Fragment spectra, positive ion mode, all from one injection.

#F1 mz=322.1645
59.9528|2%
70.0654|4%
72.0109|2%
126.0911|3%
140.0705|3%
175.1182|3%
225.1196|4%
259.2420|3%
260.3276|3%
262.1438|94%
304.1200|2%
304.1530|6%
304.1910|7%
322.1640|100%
Ion C17H24NO5+, likely [M+H]+ of C17H23NO5; structure open. (p = 0.78). Retention time: 113 s.
Annotated peaks: 70.0654 C4H8N+; 262.1438 C15H20NO3+ (loss of C2H4O2); 322.1640 C17H24NO5+ (precursor)

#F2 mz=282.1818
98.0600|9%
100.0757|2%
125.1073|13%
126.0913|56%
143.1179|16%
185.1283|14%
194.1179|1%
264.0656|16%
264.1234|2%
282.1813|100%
Ranked ion formulas (unconfirmed): C14H24N3O3+ (score 0.26, explains 74%). Small ions: 143.1179 C7H15N2O+, 126.0913 C7H12NO+, 125.1073 C7H13N2+, 98.0600 C5H8NO+. Retention time: 113 s.

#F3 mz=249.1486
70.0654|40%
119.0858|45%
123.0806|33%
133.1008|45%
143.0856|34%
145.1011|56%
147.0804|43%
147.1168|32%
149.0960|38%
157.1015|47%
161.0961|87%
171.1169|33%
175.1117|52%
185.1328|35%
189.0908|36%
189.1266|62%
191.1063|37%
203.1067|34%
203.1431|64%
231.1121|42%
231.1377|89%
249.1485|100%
Mass differences fit H2O to 231.1377, CH2O2 to 203.1431, C2H4O2 to 189.1266, CH2O2 + H2O to 185.1328. Small ions: 171.1169 C13H15+, 157.1015 C12H13+, 149.0960 C10H13O+, 143.0856 C11H11+, 123.0806 C8H11O+, 119.0858 C9H11+, 70.0654 C4H8N+. Commonly read as 70.0654 (proline immonium), though other structures fit. Retention time: 114 s.

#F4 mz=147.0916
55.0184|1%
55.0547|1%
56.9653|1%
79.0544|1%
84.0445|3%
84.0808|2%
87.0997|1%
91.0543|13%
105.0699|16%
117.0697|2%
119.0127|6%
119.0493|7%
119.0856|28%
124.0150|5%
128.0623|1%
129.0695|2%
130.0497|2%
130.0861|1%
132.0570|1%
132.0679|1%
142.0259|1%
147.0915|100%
Ion C9H11N2+, likely [M+H]+ of C9H10N2; structure open. Retention time: 117 s.

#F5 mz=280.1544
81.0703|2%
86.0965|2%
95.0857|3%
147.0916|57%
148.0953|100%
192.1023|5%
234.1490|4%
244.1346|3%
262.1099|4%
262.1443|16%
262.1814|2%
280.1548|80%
Ion formula probably C15H22NO4+. Much of the strong signal is not assigned to this ion. Retention time: 125 s.

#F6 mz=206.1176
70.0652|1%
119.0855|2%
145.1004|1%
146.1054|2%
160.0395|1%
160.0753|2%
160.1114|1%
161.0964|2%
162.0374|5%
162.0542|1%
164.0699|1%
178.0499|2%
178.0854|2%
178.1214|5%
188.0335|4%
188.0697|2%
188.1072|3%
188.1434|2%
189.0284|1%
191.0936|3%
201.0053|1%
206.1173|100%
Ion formula probably C12H16NO2+. Retention time: 126 s.

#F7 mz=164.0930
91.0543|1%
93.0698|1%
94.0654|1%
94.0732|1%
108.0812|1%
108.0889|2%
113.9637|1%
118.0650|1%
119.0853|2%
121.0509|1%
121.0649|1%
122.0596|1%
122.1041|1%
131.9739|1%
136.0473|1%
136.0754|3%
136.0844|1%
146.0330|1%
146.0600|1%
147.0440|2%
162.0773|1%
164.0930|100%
Ion formula probably C7H10N5+. Retention time: 126 s.

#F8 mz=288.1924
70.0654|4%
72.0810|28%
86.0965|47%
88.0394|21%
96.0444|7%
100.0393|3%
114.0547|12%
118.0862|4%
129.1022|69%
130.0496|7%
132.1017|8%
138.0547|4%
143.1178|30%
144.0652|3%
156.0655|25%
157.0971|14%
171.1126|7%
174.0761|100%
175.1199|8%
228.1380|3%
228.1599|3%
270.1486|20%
Ion C13H26N3O4+, likely [M+H]+ of C13H25N3O4; structure open. A better scan would help confirm this. (p = 0.85). Retention time: 128 s.
Annotated peaks: 72.0810 C4H10N+; 86.0965 C5H12N+; 88.0394 C3H6NO2+; 96.0444 C5H6NO+ (loss of C8H20N2O3); 114.0547 C5H8NO2+ (loss of C8H18N2O2); 118.0862 C5H12NO2+ (loss of C8H14N2O2); 129.1022 C6H13N2O+ (loss of C7H13NO3); 130.0496 C5H8NO3+ (loss of C8H18N2O); 132.1017 C6H14NO2+ (loss of C7H12N2O2); 143.1178 C7H15N2O+ (loss of C6H11NO3); 156.0655 C7H10NO3+ (loss of C6H16N2O); 157.0971 C7H13N2O2+ (loss of C6H13NO2); 171.1126 C8H15N2O2+ (loss of C5H11NO2); 174.0761 C7H12NO4+ (loss of C6H14N2)
Structure candidates for C13H25N3O4 [M+H]+, most likely first: Val-Gly-Ile, CCC(C)C(NC(=O)CNC(=O)C(N)C(C)C)C(=O)O 11%; Val-Gly-Leu, CC(C)CC(NC(=O)CNC(=O)C(N)C(C)C)C(=O)O 9%; Gly-Val-Leu, CC(C)CC(NC(=O)C(NC(=O)CN)C(C)C)C(=O)O 3%; something else 77%

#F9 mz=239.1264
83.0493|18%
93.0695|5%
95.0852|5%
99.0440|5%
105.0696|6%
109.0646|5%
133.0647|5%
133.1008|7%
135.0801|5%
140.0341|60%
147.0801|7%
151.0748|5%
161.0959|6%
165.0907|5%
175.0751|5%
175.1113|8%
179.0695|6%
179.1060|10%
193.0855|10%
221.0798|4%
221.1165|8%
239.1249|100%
Mass differences fit H2O to 221.1165, C2H6O to 193.0855, C2H4O2 to 179.1060, CH2O2 + H2O to 175.1113. Small ions: 147.0801 C10H11O+, 135.0801 C9H11O+, 109.0646 C7H9O+, 105.0696 C8H9+, 99.0440 C5H7O2+, 95.0852 C7H11+, 93.0695 C7H9+, 83.0493 C5H7O+. Retention time: 132 s.

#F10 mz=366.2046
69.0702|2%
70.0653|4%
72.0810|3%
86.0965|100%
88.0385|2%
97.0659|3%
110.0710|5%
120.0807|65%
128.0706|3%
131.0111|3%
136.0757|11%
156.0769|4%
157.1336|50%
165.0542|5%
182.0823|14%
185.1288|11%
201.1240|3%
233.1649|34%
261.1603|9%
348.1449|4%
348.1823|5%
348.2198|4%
Small ions: 157.1336 C8H17N2O+, 136.0757 C8H10NO+, 120.0807 C8H10N+, 86.0965 C5H12N+. Commonly read as 120.0807 (phenylalanine immonium), 86.0965 (leucine or isoleucine immonium), though other structures fit. Retention time: 133 s.

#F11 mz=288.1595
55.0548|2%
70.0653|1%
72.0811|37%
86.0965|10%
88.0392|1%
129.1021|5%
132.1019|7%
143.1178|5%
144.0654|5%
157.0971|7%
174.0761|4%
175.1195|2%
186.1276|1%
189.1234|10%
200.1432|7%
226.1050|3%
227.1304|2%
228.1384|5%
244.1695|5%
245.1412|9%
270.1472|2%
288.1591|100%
Ion formula probably C17H22NO3+. (p = 0.87). Retention time: 135 s.
Annotated peaks: 55.0548 C4H7+; 72.0811 C4H10N+; 86.0965 C5H12N+; 132.1019 C6H14NO2+ (loss of C11H8O); 144.0654 C6H10NO3+ (loss of C11H12); 200.1432 C14H18N+ (loss of C3H4O3); 228.1384 C15H18NO+ (loss of C2H4O2); 244.1695 C16H22NO+ (loss of CO2); 245.1412 C15H19NO2+•; 288.1591 C17H22NO3+ (precursor)

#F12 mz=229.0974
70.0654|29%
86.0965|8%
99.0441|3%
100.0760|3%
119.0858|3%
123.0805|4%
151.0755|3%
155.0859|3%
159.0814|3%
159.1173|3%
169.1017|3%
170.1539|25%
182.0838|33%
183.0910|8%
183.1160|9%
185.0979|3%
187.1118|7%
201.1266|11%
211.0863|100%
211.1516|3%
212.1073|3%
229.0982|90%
Ion C13H13N2O2+, likely [M+H]+ of C13H12N2O2; structure open. (p = 0.83). Retention time: 137 s.
Annotated peaks: 70.0654 C4H8N+ (loss of C9H5NO2); 182.0838 C12H10N2+•; 183.0910 C12H11N2+ (loss of CH2O2); 211.0863 C13H11N2O+ (loss of H2O); 229.0982 C13H13N2O2+ (precursor)
Structure candidates for C13H12N2O2 [M+H]+, most likely first: 2-(2-aminoanilino)benzoic acid, Nc1ccccc1Nc1ccccc1C(=O)O 18%; 1-(9H-pyrido[3,4-b]indol-1-yl)ethane-1,2-diol, OCC(O)c1nccc2c1[nH]c1ccccc12 9%; 9-amino-1,2-dihydroacridine-1,2-diol, Nc1c2c(nc3ccccc13)C=CC(O)C2O 9%; something else 64%

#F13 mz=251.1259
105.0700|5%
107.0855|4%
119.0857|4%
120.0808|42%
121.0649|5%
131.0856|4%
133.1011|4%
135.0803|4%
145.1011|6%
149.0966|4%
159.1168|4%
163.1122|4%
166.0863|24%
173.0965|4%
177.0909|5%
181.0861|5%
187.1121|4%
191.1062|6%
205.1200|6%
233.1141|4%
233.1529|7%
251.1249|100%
Mass differences fit CH2O2 to 205.1200. Small ions: 135.0803 C9H11O+, 131.0856 C10H11+, 121.0649 C8H9O+, 120.0808 C8H10N+, 107.0855 C8H11+. Commonly read as 120.0808 (phenylalanine immonium), though other structures fit. Retention time: 137 s.

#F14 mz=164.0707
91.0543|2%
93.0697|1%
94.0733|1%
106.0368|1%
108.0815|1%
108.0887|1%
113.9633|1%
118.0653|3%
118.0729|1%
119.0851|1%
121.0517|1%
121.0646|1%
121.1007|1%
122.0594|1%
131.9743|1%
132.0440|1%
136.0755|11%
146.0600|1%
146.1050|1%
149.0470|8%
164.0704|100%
Composition C9H10NO2+; not identified further. (p = 0.99). Retention time: 139 s.
Annotated peaks: 91.0543 C7H7+ (loss of C2H3NO2); 93.0697 C7H9+ (loss of C2HNO2); 108.0815 C7H10N+ (loss of C2O2); 118.0653 C8H8N+ (loss of CH2O2); 121.0646 C8H9O+ (loss of HNCO); 122.0594 C7H8NO+ (loss of C2H2O); 132.0440 C8H6NO+ (loss of CH4O); 136.0755 C8H10NO+ (loss of CO); 146.0600 C9H8NO+ (loss of H2O); 149.0470 C8H7NO2+•; 164.0704 C9H10NO2+ (precursor)
Structure candidates, most likely first: Adrenalone, CNCC(=O)c1ccc(O)c(O)c1 as [M+H-H2O]+ 23%; Cc1c2oc3c1NC(=O)C3(C)C2 as [M+H]+ 9%; 7-hydroxy-4-methyl-1,3-dihydroindol-2-one, Cc1ccc(O)c2c1CC(=O)N2 as [M+H]+ 8%; something else 60%

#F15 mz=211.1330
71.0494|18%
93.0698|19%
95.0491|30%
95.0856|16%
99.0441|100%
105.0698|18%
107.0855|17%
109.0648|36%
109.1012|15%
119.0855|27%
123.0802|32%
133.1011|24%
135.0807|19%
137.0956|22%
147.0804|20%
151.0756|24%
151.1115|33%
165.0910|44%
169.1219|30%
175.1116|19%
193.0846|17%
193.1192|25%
Mass differences fit 2 H2O to 175.1116, C2H2O to 169.1219, C2H6O to 165.0910, C2H4O2 to 151.1115. Small ions: 169.1219 C10H17O2+, 165.0910 C10H13O2+, 151.1115 C10H15O+, 151.0756 C9H11O2+, 135.0807 C9H11O+, 123.0802 C8H11O+, 119.0855 C9H11+, 109.1012 C8H13+, 109.0648 C7H9O+, 107.0855 C8H11+, 105.0698 C8H9+, 99.0441 C5H7O2+, 95.0856 C7H11+, 95.0491 C6H7O+, 93.0698 C7H9+, 71.0494 C4H7O+. Retention time: 139 s.

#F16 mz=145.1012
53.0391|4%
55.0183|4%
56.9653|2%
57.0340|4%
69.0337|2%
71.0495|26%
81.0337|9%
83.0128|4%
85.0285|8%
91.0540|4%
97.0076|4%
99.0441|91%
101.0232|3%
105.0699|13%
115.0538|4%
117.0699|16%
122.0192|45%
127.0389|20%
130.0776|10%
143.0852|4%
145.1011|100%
Ion formula probably C11H13+. Much of the strong signal is not assigned to this ion. Retention time: 140 s.

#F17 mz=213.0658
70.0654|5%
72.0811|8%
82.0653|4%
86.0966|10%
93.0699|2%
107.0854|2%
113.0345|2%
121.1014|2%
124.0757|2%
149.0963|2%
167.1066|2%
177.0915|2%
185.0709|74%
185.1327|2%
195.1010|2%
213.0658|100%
Ion formula probably C12H9N2O2+. This spectrum alone may not be enough to confirm it. (p = 0.74). Retention time: 141 s.
Annotated peaks: 185.0709 C11H9N2O+ (loss of CO); 213.0658 C12H9N2O2+ (precursor)
Structure candidates for C12H8N2O2 [M+H]+, most likely first: 9H-pyrido[3,4-b]indole-3-carboxylic acid, O=C(O)c1cc2c(cn1)[nH]c1ccccc12 22%; 9H-Pyrido[3,4-b]indole-1-carboxylic acid, O=C(O)c1nccc2c1[nH]c1ccccc12 3%; something else 75%

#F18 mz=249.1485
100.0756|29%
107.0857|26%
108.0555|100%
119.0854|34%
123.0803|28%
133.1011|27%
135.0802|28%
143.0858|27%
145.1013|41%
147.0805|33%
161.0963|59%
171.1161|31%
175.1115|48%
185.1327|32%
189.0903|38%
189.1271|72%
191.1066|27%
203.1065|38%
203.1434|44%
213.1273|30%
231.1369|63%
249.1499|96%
Mass differences fit H2O to 231.1369, CH2O2 to 203.1434, C2H6O to 203.1065, C2H4O2 to 189.1271. Small ions: 143.0858 C11H11+, 135.0802 C9H11O+, 123.0803 C8H11O+, 119.0854 C9H11+, 107.0857 C8H11+, 100.0756 C5H10NO+. Retention time: 142 s.

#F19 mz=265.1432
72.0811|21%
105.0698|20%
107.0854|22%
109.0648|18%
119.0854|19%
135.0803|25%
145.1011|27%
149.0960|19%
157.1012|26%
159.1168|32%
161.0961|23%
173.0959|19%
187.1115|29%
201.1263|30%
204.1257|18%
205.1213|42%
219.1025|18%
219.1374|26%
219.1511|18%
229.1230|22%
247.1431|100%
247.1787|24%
Mass differences fit 2 H2O to 229.1230, CH2O2 to 219.1374, C2H4O2 to 205.1213, CH2O2 + H2O to 201.1263. Small ions: 157.1012 C12H13+, 149.0960 C10H13O+, 135.0803 C9H11O+, 119.0854 C9H11+, 109.0648 C7H9O+, 107.0854 C8H11+, 105.0698 C8H9+, 72.0811 C4H10N+. Retention time: 143 s.

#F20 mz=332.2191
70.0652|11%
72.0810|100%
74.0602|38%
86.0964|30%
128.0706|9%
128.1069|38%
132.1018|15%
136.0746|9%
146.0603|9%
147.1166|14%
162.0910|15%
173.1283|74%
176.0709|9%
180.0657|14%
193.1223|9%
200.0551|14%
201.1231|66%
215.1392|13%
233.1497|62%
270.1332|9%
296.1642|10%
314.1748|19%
Ion C15H30N3O5+, likely [M+H]+ of C15H29N3O5; structure open. (p = 0.95). Retention time: 146 s.
Annotated peaks: 70.0652 C4H8N+; 72.0810 C4H10N+; 74.0602 C3H8NO+; 86.0964 C5H12N+; 128.0706 C6H10NO2+; 128.1069 C7H14NO+; 132.1018 C6H14NO2+; 146.0603 C9H8NO+ (loss of C6H22N2O4); 162.0910 C10H12NO+ (loss of C5H18N2O4); 176.0709 C10H10NO2+ (loss of C5H20N2O3); 180.0657 C9H10NO3+ (loss of C6H20N2O2); 193.1223 C12H17O2+ (loss of C3H13N3O3); 201.1231 C9H17N2O3+ (loss of C6H13NO2); 215.1392 C10H19N2O3+ (loss of C5H11NO2); 233.1497 C10H21N2O4+ (loss of C5H9NO)
Structure candidates for C15H29N3O5 [M+H]+, most likely first: Val-Thr-Leu, CC(C)CC(NC(=O)C(NC(=O)C(N)C(C)C)C(C)O)C(=O)O 16%; Val-Thr-Ile, CCC(C)C(NC(=O)C(NC(=O)C(N)C(C)C)C(C)O)C(=O)O 6%; something else 78%

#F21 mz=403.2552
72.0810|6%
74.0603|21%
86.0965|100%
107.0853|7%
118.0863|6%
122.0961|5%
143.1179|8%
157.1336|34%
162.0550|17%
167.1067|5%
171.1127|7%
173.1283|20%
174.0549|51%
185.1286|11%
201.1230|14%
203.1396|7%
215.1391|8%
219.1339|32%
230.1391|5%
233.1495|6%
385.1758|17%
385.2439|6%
Ion formula probably C18H35N4O6+. (p = 0.80). Retention time: 149 s.
Annotated peaks: 72.0810 C4H10N+; 74.0603 C3H8NO+; 86.0965 C5H12N+; 107.0853 C8H11+; 118.0863 C5H12NO2+; 122.0961 C8H12N+; 143.1179 C7H15N2O+; 157.1336 C8H17N2O+; 162.0550 C9H8NO2+; 167.1067 C10H15O2+; 171.1127 C8H15N2O2+; 174.0549 C10H8NO2+; 185.1286 C9H17N2O2+; 201.1230 C9H17N2O3+; 203.1396 C9H19N2O3+; 215.1391 C10H19N2O3+ (loss of C8H16N2O3); 219.1339 C9H19N2O4+ (loss of C9H16N2O2); 230.1391 C11H20NO4+ (loss of C7H15N3O2); 233.1495 C10H21N2O4+ (loss of C8H14N2O2); 385.2439 C18H33N4O5+ (loss of H2O)

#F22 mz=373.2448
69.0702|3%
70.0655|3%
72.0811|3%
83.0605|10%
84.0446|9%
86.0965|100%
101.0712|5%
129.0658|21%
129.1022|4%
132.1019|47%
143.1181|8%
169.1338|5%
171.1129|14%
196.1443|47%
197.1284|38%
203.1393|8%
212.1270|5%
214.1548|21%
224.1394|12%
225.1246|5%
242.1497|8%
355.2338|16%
Tentatively Gln-Leu-Ile, CCC(C)C(NC(=O)C(CC(C)C)NC(=O)C(N)CCC(N)=O)C(=O)O or a related isomer (C17H32N4O5, [M+H]+). (p = 0.52). Retention time: 154 s.
Annotated peaks: 83.0605 C4H7N2+; 84.0446 C4H6NO+; 86.0965 C5H12N+; 101.0712 C4H9N2O+; 129.0658 C5H9N2O2+; 132.1019 C6H14NO2+; 143.1181 C7H15N2O+; 169.1338 C9H17N2O+; 171.1129 C8H15N2O2+; 196.1443 C10H18N3O+ (loss of C7H15NO4); 197.1284 C10H17N2O2+ (loss of C7H16N2O3); 203.1393 C9H19N2O3+ (loss of C8H14N2O2); 214.1548 C10H20N3O2+ (loss of C7H13NO3); 224.1394 C11H18N3O2+ (loss of C6H15NO3); 242.1497 C11H20N3O3+ (loss of C6H13NO2); 355.2338 C17H31N4O4+ (loss of H2O)
Structure candidates for C17H32N4O5 [M+H]+, most likely first: Gln-Ile-Leu, CCC(C)C(NC(=O)C(N)CCC(N)=O)C(=O)NC(CC(C)C)C(=O)O 8%; Gln-Leu-Ile, CCC(C)C(NC(=O)C(CC(C)C)NC(=O)C(N)CCC(N)=O)C(=O)O 5%; Gln-Leu-Leu, CC(C)CC(NC(=O)C(CC(C)C)NC(=O)C(N)CCC(N)=O)C(=O)O 5%; something else 82%

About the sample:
Source given for the study: environmental samples
MS platform: Q Exactive
Preparation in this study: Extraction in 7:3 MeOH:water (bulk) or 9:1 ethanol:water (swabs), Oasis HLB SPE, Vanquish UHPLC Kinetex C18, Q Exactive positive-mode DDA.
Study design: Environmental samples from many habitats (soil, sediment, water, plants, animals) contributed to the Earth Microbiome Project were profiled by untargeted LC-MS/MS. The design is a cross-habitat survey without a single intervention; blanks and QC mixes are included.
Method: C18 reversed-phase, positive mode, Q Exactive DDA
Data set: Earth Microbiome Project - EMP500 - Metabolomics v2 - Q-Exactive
